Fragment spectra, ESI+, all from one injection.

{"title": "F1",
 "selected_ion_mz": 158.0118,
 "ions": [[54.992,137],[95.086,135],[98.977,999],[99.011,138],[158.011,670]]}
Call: Reads as inorganic or metal-containing ion. This scan alone may not settle the call. RT = 13 s

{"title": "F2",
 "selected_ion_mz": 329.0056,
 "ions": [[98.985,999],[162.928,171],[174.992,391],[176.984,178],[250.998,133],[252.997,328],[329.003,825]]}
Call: Ion formula C9H19Cl3O4P+; adduct and structure open. The selected precursor is its M+2 isotope peak. RT = 9 s

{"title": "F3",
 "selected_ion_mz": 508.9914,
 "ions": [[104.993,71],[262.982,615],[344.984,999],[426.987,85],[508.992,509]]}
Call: Reads as inorganic or metal-containing ion. RT = 23 s

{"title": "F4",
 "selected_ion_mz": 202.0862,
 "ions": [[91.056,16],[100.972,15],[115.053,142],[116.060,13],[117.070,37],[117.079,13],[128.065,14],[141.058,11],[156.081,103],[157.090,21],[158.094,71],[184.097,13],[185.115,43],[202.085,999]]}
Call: Best ion formula, uncertain: C12H12NO2+. RT = 21 s

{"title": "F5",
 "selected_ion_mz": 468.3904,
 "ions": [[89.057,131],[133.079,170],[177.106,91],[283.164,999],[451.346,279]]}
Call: Ion formula C24H54NO7+; adduct and structure open. This scan alone may not settle the call. RT = 12 s

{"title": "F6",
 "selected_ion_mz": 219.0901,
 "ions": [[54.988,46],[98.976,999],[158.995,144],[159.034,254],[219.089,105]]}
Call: Reads as metal adduct ion. RT = 13 s

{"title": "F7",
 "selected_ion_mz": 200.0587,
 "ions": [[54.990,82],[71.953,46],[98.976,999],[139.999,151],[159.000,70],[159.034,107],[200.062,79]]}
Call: Likely calcium adduct ion: CaC7H14NO3+. RT = 8 s

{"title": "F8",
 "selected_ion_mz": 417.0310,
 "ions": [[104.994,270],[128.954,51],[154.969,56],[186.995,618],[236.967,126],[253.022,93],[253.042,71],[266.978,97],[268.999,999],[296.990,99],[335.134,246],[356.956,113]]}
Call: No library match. Candidate ion formulas, none certain: C12H15N2NaO11P+, score 0.71. Top candidate: [M+Na]+ of C12H15N2O11P. Precursor loses C6H12O6 to 236.967. RT = 23 s

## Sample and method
Study design: Mice fed a 5% ethanol diet for 10 days were injected with adenovirus expressing shRNA against Bmal1 or a control shRNA (Lacz) to test how Bmal1 knockdown affects liver metabolism. Liver tissue from each group was pooled. Pooled plasma, lipid standards and pooled experiment samples served as QC and standards.
Material: lipid standards
Run type: standard
Method: positive mode
Dataset: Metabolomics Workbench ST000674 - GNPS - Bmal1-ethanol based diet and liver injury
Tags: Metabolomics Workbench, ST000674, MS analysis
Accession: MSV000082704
